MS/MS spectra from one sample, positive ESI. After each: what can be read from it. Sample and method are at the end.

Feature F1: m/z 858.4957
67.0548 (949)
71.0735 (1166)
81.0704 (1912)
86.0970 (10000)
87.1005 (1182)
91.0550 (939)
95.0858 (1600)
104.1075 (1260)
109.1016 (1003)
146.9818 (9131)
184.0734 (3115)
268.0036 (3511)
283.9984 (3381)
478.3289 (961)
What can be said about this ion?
Small ions: 109.1016 C8H13+, 104.1075 C5H14NO+, 95.0858 C7H11+, 86.0970 C5H12N+, 81.0704 C6H9+, 67.0548 C5H7+. Formula: undetermined. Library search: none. It comes off at 10.5 min.

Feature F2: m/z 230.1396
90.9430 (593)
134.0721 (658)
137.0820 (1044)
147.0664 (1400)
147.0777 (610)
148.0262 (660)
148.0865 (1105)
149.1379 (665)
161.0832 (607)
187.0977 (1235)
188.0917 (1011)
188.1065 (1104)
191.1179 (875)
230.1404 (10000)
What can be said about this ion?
Best ion formula, uncertain: C12H16N5+. The call may need more than this one scan. It comes off at 12.8 min.
Fragment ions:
  134.0721 = C7H8N3+ (loss of C5H8N2)
  137.0820 = C6H9N4+ (loss of C6H7N)
  147.0664 = C7H7N4+ (loss of C5H9N)
  148.0865 = C8H10N3+ (loss of C4H6N2)
  161.0832 = C8H9N4+ (loss of C4H7N)
  187.0977 = C10H11N4+ (loss of C2H5N)
  188.1065 = C10H12N4+•
  191.1179 = C9H13N5+•
  230.1404 = C12H16N5+ (precursor)

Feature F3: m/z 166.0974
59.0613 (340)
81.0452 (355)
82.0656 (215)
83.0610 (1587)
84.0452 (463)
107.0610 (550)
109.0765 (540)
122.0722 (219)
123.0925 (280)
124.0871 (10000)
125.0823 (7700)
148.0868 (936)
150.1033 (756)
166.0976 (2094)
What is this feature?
C8H12N3O+; most likely C8H11N3O as [M+H]+. No structure assigned. It comes off at 11.3 min.
Candidates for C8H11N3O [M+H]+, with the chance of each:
  N-(2,5-dimethylpyrimidin-4-yl)acetamide, CC(=O)Nc1nc(C)ncc1C (in silico) (0.09)
  CC(=O)Nc1cnc(C)nc1C (in silico) (0.04)
  CC(=O)Nc1nc(C)cnc1C (in silico) (0.04)
  none of these (0.83)
Fragment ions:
  83.0610 = C4H7N2+ (loss of C4H5NO)
  84.0452 = C4H6NO+ (loss of C4H6N2)
  107.0610 = C6H7N2+ (loss of C2H5NO)
  109.0765 = C6H9N2+ (loss of C2H3NO)
  124.0871 = C6H10N3+ (loss of C2H2O)
  148.0868 = C8H10N3+ (loss of H2O)
  166.0976 = C8H12N3O+ (precursor)

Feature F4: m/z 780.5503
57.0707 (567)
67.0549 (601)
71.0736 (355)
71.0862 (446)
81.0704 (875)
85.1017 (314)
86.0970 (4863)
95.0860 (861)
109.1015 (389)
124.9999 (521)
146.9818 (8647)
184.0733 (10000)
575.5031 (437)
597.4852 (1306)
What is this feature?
Tentatively the lipid PC 36:5 (C44H78NO8P, [M+H]+). It comes off at 10.6 min.
Fragment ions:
  57.0707 = C4H9+
  67.0549 = C5H7+
  71.0862 = C5H11+
  81.0704 = C6H9+
  86.0970 = C5H12N+
  95.0860 = C7H11+
  124.9999 = C2H6O4P+
  184.0733 = C5H15NO4P+

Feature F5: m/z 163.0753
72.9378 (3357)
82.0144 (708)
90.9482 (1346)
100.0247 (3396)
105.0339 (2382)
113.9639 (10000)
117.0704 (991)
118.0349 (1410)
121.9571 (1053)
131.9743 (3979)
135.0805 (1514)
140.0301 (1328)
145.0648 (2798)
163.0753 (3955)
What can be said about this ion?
Best ion formula, uncertain: C10H11O2+. Much of the strong signal is not assigned to this ion. It comes off at 10.3 min.

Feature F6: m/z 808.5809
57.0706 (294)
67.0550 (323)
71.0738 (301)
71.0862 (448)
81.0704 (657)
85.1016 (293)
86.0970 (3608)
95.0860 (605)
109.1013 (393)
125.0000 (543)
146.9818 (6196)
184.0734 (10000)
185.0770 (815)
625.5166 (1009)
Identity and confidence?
Best ion formula, uncertain: C44H84NNaO8P+. It comes off at 10.7 min.
Fragment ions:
  71.0862 = C5H11+
  81.0704 = C6H9+
  86.0970 = C5H12N+
  95.0860 = C7H11+
  146.9818 = C2H5NaO4P+

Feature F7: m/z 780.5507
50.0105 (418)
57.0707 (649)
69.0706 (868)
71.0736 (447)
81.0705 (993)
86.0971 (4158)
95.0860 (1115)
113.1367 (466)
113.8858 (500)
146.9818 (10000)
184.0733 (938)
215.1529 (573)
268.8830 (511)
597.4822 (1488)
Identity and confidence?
C42H80NNaO8P+; most likely C42H80NO8P as [M+Na]+. No structure assigned. Class: Glycerophospholipids. It comes off at 11.6 min.
Fragment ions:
  57.0707 = C4H9+
  69.0706 = C5H9+
  81.0705 = C6H9+
  86.0971 = C5H12N+
  95.0860 = C7H11+
  146.9818 = C2H5NaO4P+

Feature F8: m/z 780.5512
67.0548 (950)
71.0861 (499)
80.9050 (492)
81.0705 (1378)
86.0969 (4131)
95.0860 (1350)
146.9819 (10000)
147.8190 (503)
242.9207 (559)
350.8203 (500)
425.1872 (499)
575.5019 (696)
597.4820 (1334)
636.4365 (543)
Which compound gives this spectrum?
C42H80NNaO8P+; most likely C42H80NO8P as [M+Na]+. No structure assigned. It comes off at 12.1 min.
Fragment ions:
  67.0548 = C5H7+
  71.0861 = C5H11+
  81.0705 = C6H9+
  86.0969 = C5H12N+
  95.0860 = C7H11+
  146.9819 = C2H5NaO4P+
  575.5019 = C35H68NaO4+

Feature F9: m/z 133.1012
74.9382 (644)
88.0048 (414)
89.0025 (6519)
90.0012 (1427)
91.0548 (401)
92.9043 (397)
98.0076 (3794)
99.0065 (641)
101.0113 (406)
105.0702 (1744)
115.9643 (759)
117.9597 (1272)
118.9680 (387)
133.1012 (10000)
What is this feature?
Best ion formula, uncertain: C10H13+. This scan alone may not settle the call. Much of the strong signal is not assigned to this ion. It comes off at 10.3 min.

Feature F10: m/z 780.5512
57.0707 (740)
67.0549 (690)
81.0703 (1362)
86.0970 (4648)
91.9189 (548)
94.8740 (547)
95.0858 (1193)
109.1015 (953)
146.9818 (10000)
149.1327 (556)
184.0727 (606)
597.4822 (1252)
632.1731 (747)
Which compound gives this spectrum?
C42H80NNaO8P+; most likely C42H80NO8P as [M+Na]+. No structure assigned. Class: Glycerophospholipids. It comes off at 13.1 min.
Fragment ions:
  57.0707 = C4H9+
  67.0549 = C5H7+
  81.0703 = C6H9+
  86.0970 = C5H12N+
  95.0858 = C7H11+
  109.1015 = C8H13+
  146.9818 = C2H5NaO4P+
  149.1327 = C11H17+

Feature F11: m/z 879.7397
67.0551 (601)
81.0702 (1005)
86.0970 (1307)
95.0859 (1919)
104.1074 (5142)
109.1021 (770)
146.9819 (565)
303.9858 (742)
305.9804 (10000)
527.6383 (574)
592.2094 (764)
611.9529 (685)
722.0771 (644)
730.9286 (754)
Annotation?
Small ions: 104.1074 C5H14NO+, 95.0859 C7H11+, 86.0970 C5H12N+, 81.0702 C6H9+. Formula: undetermined. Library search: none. It comes off at 10.8 min.

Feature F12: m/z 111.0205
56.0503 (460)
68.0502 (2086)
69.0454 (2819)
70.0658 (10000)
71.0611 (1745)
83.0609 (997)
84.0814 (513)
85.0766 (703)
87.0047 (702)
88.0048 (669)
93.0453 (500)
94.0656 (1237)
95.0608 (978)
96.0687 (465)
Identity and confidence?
Formula: undetermined. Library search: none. It comes off at 11.9 min.

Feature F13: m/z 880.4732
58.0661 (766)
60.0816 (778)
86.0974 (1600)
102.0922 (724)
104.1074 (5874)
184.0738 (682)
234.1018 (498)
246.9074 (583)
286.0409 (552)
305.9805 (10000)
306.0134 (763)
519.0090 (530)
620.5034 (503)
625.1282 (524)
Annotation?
Small ions: 104.1074 C5H14NO+, 102.0922 C5H12NO+. Formula: undetermined. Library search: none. It comes off at 10.5 min.

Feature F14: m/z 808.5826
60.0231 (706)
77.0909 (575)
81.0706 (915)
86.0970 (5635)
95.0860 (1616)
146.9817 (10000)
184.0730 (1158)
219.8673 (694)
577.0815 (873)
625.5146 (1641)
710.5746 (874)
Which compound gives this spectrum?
C44H84NNaO8P+; most likely C44H84NO8P as [M+Na]+. No structure assigned. Class: Glycerophospholipids. It comes off at 12.2 min.
Fragment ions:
  81.0706 = C6H9+
  86.0970 = C5H12N+
  95.0860 = C7H11+
  146.9817 = C2H5NaO4P+

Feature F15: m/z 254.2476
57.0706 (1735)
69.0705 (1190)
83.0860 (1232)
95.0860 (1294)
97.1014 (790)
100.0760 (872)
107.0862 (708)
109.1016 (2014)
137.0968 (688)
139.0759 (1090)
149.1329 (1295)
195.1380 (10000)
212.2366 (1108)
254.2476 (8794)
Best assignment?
Best ion formula, uncertain: C16H32NO+. This ion alone may not settle the call. It comes off at 10.3 min.

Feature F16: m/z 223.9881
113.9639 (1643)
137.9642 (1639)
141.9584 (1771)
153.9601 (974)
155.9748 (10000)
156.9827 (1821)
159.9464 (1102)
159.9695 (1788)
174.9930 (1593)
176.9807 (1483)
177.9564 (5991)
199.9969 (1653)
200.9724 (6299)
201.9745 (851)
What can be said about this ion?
Likely inorganic or metal-containing ion. It comes off at 10.3 min.

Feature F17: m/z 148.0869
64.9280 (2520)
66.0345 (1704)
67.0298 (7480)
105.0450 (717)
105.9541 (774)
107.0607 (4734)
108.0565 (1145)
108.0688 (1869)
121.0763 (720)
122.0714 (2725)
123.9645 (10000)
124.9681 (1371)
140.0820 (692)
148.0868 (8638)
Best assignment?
Ion formula C8H10N3+; adduct and structure open. It comes off at 13.5 min.
Fragment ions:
  66.0345 = C4H4N+ (loss of C4H6N2)
  67.0298 = C3H3N2+ (loss of C5H7N)
  105.0450 = C6H5N2+ (loss of C2H5N)
  107.0607 = C6H7N2+ (loss of C2H3N)
  108.0565 = C5H6N3+ (loss of C3H4)
  108.0688 = C6H8N2+•
  121.0763 = C7H9N2+ (loss of HCN)
  122.0714 = C6H8N3+ (loss of C2H2)
  148.0868 = C8H10N3+ (precursor)

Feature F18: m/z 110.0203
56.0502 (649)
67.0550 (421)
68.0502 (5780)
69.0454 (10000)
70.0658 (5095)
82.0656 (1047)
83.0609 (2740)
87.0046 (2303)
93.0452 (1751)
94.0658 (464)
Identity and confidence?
Formula: undetermined. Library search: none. It comes off at 11.2 min.

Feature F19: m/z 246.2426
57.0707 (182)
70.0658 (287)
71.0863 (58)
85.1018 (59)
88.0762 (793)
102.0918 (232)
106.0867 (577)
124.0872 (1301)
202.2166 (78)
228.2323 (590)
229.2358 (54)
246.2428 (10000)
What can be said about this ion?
Ion formula C14H32NO2+; adduct and structure open. Class: Fatty Acyls. It comes off at 10.2 min.
Fragment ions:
  57.0707 = C4H9+
  71.0863 = C5H11+
  85.1018 = C6H13+
  202.2166 = C12H28NO+ (loss of C2H4O)
  228.2323 = C14H30NO+ (loss of H2O)
  246.2428 = C14H32NO2+ (precursor)

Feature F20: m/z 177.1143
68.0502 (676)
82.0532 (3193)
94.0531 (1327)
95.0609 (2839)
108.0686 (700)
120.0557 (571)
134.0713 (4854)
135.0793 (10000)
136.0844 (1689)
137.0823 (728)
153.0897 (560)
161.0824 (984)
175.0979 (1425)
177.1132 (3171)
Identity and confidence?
Small ions: 161.0824 C8H9N4+, 137.0823 C6H9N4+, 134.0713 C7H8N3+, 120.0557 C6H6N3+, 95.0609 C5H7N2+. Formula: undetermined. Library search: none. It comes off at 13.1 min.

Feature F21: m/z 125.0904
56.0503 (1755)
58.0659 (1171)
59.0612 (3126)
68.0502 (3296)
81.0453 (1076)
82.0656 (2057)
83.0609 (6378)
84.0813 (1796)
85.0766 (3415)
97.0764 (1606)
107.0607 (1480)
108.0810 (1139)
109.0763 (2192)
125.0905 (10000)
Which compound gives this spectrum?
Formula: undetermined. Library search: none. It comes off at 11.9 min.

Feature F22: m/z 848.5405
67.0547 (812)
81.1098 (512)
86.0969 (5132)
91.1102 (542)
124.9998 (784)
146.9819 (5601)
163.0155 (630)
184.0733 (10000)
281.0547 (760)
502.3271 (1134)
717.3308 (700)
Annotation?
Best ion formula, uncertain: C45H80NNaO10P+. This ion alone may not settle the call. It comes off at 10.4 min.
Fragment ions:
  67.0547 = C5H7+
  86.0969 = C5H12N+
  146.9819 = C2H5NaO4P+
  502.3271 = C24H50NNaO6P+

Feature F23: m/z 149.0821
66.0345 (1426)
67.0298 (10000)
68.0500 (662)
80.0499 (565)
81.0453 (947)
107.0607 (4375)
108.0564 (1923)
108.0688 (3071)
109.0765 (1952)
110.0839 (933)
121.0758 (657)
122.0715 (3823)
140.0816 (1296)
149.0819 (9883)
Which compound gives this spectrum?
C7H9N4+; most likely C7H8N4 as [M+H]+. No structure assigned. It comes off at 11.6 min.
Candidates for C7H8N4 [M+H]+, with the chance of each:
  (4,6-Dimethylpyrimidin-2-yl)cyanamide, Cc1cc(C)nc(NC#N)n1 (0.09)
  (2,6-dimethylpyrimidin-4-yl)cyanamide, Cc1cc(NC#N)nc(C)n1 (0.09)
  5,7-dimethyl-[1,2,4]triazolo[1,5-a]pyrimidine, Cc1cc(C)n2ncnc2n1 (0.06)
  none of these (0.76)
Fragment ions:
  66.0345 = C4H4N+ (loss of C3H5N3)
  67.0298 = C3H3N2+ (loss of C4H6N2)
  68.0500 = C4H6N+ (loss of C3H3N3)
  80.0499 = C5H6N+ (loss of C2H3N3)
  81.0453 = C4H5N2+ (loss of C3H4N2)
  107.0607 = C6H7N2+ (loss of CH2N2)
  108.0564 = C5H6N3+ (loss of C2H3N)
  108.0688 = C6H8N2+•
  109.0765 = C6H9N2+ (loss of CN2)
  122.0715 = C6H8N3+ (loss of HCN)
  149.0819 = C7H9N4+ (precursor)

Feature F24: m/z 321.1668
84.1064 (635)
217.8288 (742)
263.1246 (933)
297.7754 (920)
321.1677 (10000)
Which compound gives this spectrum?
Best ion formula, uncertain: C16H26NaO5+. This scan alone may not settle the call. It comes off at 10.3 min.

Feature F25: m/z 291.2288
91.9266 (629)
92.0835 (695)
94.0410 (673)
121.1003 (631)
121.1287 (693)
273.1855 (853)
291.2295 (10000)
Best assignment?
Best ion formula, uncertain: C17H32NaO2+. This ion alone may not settle the call. It comes off at 10.6 min.

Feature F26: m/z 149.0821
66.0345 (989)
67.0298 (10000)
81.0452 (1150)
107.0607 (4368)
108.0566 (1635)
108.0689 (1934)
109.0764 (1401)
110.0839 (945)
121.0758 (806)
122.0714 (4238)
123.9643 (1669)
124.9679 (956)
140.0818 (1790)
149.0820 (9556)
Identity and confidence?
C7H9N4+; most likely C7H8N4 as [M+H]+. No structure assigned. It comes off at 12.8 min.
Candidates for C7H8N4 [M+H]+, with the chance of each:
  (4,6-Dimethylpyrimidin-2-yl)cyanamide, Cc1cc(C)nc(NC#N)n1 (0.09)
  (2,6-dimethylpyrimidin-4-yl)cyanamide, Cc1cc(NC#N)nc(C)n1 (0.09)
  5,7-dimethyl-[1,2,4]triazolo[1,5-a]pyrimidine, Cc1cc(C)n2ncnc2n1 (0.06)
  none of these (0.76)
Fragment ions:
  66.0345 = C4H4N+ (loss of C3H5N3)
  67.0298 = C3H3N2+ (loss of C4H6N2)
  81.0452 = C4H5N2+ (loss of C3H4N2)
  107.0607 = C6H7N2+ (loss of CH2N2)
  108.0566 = C5H6N3+ (loss of C2H3N)
  108.0689 = C6H8N2+•
  109.0764 = C6H9N2+ (loss of CN2)
  122.0714 = C6H8N3+ (loss of HCN)
  149.0820 = C7H9N4+ (precursor)

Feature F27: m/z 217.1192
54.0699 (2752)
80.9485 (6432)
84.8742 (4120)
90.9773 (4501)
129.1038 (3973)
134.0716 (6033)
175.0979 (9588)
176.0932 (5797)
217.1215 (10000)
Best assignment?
Best ion formula, uncertain: C10H13N6+. The call may need more than this one scan. It comes off at 11.1 min.

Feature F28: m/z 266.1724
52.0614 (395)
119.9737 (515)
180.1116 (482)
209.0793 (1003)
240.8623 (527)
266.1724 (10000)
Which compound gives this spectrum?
Likely inorganic or metal-containing ion. This scan alone may not settle the call. It comes off at 10.2 min.

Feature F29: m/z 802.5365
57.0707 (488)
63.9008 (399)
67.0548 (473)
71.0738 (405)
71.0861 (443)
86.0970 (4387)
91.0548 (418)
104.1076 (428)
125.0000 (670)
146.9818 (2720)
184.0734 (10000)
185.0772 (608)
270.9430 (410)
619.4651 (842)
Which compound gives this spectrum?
Best ion formula, uncertain: C44H78NNaO8P+. It comes off at 10.4 min.
Fragment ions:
  57.0707 = C4H9+
  67.0548 = C5H7+
  71.0861 = C5H11+
  86.0970 = C5H12N+
  91.0548 = C7H7+
  104.1076 = C5H14NO+
  146.9818 = C2H5NaO4P+

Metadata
Acquired on: Q Exactive
Run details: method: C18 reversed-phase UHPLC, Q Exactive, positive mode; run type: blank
Data set: Lab Serum Samples - No Phree Kit 020520
MassIVE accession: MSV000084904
